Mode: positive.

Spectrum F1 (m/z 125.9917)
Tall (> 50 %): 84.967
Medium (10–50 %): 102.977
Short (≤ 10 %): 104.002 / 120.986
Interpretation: Likely inorganic or metal-containing ion. Estimated probability 0.80. RT = 1.1 min

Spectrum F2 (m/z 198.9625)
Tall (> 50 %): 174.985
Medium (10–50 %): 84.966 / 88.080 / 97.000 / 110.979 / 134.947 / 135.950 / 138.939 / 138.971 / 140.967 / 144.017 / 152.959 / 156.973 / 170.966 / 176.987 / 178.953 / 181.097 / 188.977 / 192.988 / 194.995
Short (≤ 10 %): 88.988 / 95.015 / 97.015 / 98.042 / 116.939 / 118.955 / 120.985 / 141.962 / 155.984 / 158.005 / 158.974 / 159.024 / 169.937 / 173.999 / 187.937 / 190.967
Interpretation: Losses from the precursor: CH2O2 to 152.959, CH2O2 + H2O to 134.947. No formula scored well. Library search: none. RT = 1.1 min

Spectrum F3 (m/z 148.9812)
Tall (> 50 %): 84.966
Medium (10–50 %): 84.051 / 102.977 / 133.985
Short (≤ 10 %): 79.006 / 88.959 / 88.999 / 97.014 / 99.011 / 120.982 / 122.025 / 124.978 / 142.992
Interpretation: Likely inorganic or metal-containing ion. This scan alone may not settle the call. Estimated probability 0.77. RT = 1.1 min

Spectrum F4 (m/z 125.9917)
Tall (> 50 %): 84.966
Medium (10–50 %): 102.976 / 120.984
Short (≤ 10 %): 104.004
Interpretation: Likely inorganic or metal-containing ion. Estimated probability 0.80. RT = 1.2 min

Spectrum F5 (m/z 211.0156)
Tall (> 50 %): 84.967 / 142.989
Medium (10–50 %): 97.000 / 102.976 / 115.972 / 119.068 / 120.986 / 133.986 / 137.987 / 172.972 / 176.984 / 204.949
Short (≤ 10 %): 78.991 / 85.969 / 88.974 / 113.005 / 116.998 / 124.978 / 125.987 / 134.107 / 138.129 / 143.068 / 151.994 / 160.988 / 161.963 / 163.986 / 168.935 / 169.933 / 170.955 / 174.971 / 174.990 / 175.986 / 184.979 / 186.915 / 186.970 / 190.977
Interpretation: Likely inorganic or metal-containing ion. This scan alone may not settle the call. Estimated probability 0.78. RT = 1.2 min

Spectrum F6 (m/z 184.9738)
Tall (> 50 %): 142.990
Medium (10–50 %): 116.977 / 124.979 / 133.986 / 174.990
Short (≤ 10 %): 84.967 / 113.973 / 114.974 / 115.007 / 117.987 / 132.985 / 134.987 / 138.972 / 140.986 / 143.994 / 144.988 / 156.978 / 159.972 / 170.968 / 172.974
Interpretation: Likely inorganic or metal-containing ion. Estimated probability 0.80. RT = 1.1 min

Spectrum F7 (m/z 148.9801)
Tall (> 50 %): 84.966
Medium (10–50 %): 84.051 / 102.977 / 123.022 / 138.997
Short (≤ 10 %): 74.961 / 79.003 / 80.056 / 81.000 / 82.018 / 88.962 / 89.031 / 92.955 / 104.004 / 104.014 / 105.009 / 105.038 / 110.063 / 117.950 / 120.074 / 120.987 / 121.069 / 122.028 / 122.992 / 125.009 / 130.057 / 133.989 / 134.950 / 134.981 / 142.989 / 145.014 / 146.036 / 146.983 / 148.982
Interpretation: Likely inorganic or metal-containing ion. This scan alone may not settle the call. Estimated probability 0.75. RT = 1.1 min

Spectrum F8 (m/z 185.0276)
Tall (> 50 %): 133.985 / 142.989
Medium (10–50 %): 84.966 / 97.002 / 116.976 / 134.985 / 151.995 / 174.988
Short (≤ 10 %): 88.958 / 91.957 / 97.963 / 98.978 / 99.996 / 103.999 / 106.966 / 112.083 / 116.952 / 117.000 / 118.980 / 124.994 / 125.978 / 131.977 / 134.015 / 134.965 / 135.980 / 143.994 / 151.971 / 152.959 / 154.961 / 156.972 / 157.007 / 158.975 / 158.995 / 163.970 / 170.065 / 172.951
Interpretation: Likely inorganic or metal-containing ion. Estimated probability 0.80. RT = 1.0 min

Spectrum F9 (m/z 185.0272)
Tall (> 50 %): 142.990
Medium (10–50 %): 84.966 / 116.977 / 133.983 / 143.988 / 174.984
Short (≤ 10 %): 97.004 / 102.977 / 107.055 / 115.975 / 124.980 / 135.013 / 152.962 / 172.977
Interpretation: Likely inorganic or metal-containing ion. Estimated probability 0.80. RT = 1.1 min

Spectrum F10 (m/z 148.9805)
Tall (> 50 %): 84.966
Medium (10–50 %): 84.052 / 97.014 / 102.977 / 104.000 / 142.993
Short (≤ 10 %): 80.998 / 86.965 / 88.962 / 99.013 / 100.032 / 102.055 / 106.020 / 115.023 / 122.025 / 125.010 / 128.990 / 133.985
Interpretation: Likely inorganic or metal-containing ion. This scan alone may not settle the call. Estimated probability 0.78. RT = 1.1 min

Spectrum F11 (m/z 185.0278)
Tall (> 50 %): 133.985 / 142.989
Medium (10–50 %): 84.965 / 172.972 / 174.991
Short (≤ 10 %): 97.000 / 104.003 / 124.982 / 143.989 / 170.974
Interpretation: Likely inorganic or metal-containing ion. Estimated probability 0.80. RT = 1.2 min

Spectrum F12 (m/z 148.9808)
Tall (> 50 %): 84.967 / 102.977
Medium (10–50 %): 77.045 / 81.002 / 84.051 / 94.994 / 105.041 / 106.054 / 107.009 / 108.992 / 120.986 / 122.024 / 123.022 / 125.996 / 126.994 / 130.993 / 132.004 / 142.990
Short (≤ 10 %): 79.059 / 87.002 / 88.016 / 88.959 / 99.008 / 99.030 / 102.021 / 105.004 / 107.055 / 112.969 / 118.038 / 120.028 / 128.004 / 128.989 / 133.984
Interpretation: Likely inorganic or metal-containing ion. This scan alone may not settle the call. Estimated probability 0.78. RT = 1.0 min

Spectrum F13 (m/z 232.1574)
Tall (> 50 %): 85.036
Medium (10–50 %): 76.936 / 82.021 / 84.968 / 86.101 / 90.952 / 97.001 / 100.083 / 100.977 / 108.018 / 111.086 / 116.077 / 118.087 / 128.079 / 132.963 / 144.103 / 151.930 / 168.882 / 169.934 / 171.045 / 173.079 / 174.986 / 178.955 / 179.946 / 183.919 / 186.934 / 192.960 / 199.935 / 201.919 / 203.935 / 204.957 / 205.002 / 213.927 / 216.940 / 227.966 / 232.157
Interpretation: Losses from the precursor: C6H10O4 to 86.101. No formula scored well. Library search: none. RT = 1.1 min

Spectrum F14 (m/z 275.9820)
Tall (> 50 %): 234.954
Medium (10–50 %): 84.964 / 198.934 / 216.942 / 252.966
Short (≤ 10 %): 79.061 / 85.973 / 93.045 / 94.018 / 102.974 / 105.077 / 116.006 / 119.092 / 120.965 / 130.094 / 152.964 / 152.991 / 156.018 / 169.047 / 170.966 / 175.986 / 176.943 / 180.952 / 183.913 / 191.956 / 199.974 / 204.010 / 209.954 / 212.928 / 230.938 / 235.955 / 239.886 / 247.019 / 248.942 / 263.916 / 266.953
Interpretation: Likely inorganic or metal-containing ion. This scan alone may not settle the call. Estimated probability 0.56. RT = 1.0 min

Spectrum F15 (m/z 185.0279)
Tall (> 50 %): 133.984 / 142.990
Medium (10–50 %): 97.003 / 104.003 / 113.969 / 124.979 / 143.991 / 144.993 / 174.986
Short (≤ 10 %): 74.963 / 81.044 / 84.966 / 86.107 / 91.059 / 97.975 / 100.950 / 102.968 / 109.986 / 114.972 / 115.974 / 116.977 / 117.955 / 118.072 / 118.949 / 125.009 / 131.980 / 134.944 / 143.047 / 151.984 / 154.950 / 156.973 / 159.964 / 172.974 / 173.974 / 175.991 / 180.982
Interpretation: Likely inorganic or metal-containing ion. Estimated probability 0.80. RT = 1.1 min

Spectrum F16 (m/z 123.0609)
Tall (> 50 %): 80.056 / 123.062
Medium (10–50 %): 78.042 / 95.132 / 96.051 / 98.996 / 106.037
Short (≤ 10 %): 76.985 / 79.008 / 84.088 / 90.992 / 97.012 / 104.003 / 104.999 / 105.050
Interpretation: Losses from the precursor: HCN to 96.051, HNCO to 80.056. No formula scored well. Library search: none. RT = 1.2 min

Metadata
Sample origin: Mus musculus
Acquired on: impact
Preparation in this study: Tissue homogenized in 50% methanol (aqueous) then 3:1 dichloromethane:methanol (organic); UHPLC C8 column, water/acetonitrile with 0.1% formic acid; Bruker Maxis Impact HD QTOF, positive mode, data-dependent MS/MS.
Extract: aqueous (50% methanol)
Time: 8 weeks post-infection
Treatment: Leishmania major infection
Material: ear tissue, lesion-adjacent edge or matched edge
Dataset: Leishmania major ear infection Apr 2017
Keywords: cutaneous leishmaniasis, ear
